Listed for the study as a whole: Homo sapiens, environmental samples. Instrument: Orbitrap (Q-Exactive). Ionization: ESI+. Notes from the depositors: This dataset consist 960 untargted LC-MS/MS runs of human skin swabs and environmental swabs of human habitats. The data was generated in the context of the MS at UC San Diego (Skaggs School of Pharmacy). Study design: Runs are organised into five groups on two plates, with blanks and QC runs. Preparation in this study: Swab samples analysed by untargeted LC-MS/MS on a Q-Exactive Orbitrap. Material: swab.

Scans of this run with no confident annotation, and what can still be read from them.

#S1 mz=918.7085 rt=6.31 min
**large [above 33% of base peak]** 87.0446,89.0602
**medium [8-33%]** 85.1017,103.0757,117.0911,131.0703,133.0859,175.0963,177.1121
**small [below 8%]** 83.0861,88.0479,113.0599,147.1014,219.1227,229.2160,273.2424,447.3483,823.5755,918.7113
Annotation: By mass alone: 113.0599 C6H9O2+, 103.0757 C5H11O2+, 89.0602 C4H9O2+, 87.0446 C4H7O2+, 85.1017 C6H13+. Possible markers: 89.0602 (polyethylene glycol unit). No formula scored well. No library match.

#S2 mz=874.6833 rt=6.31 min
**large [above 33% of base peak]** 87.0445 [C4H7O2+],89.0602 [C4H9O2+]
**medium [8-33%]** 85.1017 [C6H13+],103.0757 [C5H11O2+],117.0911 [C6H13O2+],131.0703 [C6H11O3+],133.0859,175.0964 [C8H15O4+],779.5480
**small [below 8%]** 88.0479,113.0599 [C6H9O2+],115.0754 [C6H11O2+],147.1034,177.1121 [C8H17O4+],219.1226 [C10H19O5+],229.2162 [C14H29O2+],326.3784,874.6854 [C45H96NO14+ precursor]
Annotation: Tentative composition C45H96NO14+. This scan alone may not settle the call. Confidence 0.66.

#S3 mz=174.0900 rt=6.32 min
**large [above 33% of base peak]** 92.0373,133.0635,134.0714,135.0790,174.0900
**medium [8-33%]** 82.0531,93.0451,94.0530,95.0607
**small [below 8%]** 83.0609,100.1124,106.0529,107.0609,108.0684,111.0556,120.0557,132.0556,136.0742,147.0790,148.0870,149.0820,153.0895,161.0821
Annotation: By mass alone: 95.0607 C5H7N2+. No formula scored well. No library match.

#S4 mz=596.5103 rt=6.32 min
**large [above 33% of base peak]** 89.0602,133.0859
**medium [8-33%]** 85.1017 [C6H13+],87.0445 [C4H7O2+],177.1119
**small [below 8%]** 83.0860,90.0634,97.1015 [C7H13+],111.1171,117.0911 [C6H13O2+],131.0702 [C6H11O3+],134.0893,283.1741,327.2004 [C14H31O8+],471.3654,516.3955,579.4833 [C32H67O8+ loss of NH3],580.4875,581.4615
Annotation: Tentatively CCCCCCCCCCCCCCCCCCOCCOCCOCCOCCOCCOCCOCCO or a related isomer (C32H66O8, [M+NH4]+). Confidence 0.66.
Chance of each structure for C32H66O8 [M+NH4]+: CCCCCCCCCCCCCCCCCCOCCOCCOCCOCCOCCOCCOCCO (66%) | not listed (34%)

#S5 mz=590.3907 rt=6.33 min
**large [above 33% of base peak]** 89.0601 [C4H9O2+],133.0858,493.4090 [C27H57O7+ loss of H3NO3S]
**medium [8-33%]** 85.1016 [C6H13+],87.0445 [C4H7O2+],177.1119 [C8H17O4+],283.1748 [C12H27O7+],494.4118
**small [below 8%]** 83.0859 [C6H11+],90.0636,97.1014 [C7H13+],111.1182,117.0911 [C6H13O2+],134.0908,195.1222,284.1783,299.2944 [C19H39O2+],510.4366
Annotation: Tentative composition C27H60NO10S+. Confidence 0.63.
Chance of each structure for C27H56O10S [M+NH4]+: CCCCCCCCCCCCCCCOCCOCCOCCOCCOCCOCCOS(=O)(=O)O (49%) | not listed (51%)

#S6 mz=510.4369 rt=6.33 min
**large [above 33% of base peak]** 89.0602,133.0859
**medium [8-33%]** 85.1017 [C6H13+],87.0445 [C4H7O2+],177.1120,283.1747 [C12H27O7+],493.4095 [C27H57O7+ loss of NH3]
**small [below 8%]** 83.0861 [C6H11+],90.0645,97.1015 [C7H13+],103.0393,117.0913 [C6H13O2+],131.0702 [C6H11O3+],195.1230,239.1528,299.2990,447.3461,494.4134
Annotation: Tentatively CCCCCCCCCCCCCCCOCCOCCOCCOCCOCCOCCO or a related isomer (C27H56O7, [M+NH4]+). Confidence 0.50.
Chance of each structure for C27H56O7 [M+NH4]+: CCCCCCCCCCCCCCCOCCOCCOCCOCCOCCOCCO (50%) | not listed (50%)

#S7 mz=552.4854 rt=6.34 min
**large [above 33% of base peak]** 89.0602,133.0859
**medium [8-33%]** 85.1017 [C6H13+],87.0445 [C4H7O2+],177.1120,535.4570 [C30H63O7+ loss of NH3]
**small [below 8%]** 83.0861 [C6H11+],90.0634,97.1015 [C7H13+],107.0706,111.1170,117.0911 [C6H13O2+],131.0703,283.1746 [C12H27O7+],327.2004,472.3691,536.4609,537.4353
Annotation: [M+NH4]+ of C30H62O7; probably CCCCCCCCCCCCCCCCCCOCCOCCOCCOCCOCCOCCO or a near isomer. Confidence 0.70.
Chance of each structure for C30H62O7 [M+NH4]+: CCCCCCCCCCCCCCCCCCOCCOCCOCCOCCOCCOCCO (70%) | not listed (30%)

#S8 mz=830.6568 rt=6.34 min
**large [above 33% of base peak]** 87.0445 [C4H7O2+],89.0602 [C4H9O2+]
**medium [8-33%]** 85.1017 [C6H13+],103.0757 [C5H11O2+],117.0912 [C6H13O2+],131.0703 [C6H11O3+],133.0859,175.0963 [C8H15O4+],735.5217
**small [below 8%]** 88.0479,90.0635,99.1172,107.0706,113.0613,147.1014 [C7H15O3+],177.1121 [C8H17O4+],219.1225 [C10H19O5+],229.2159 [C14H29O2+],447.3475,830.6585 [C43H92NO13+ precursor]
Annotation: Likely formula C43H88O13 ([M+NH4]+, ion C43H92NO13+). This scan alone may not settle the call. Confidence 0.85.
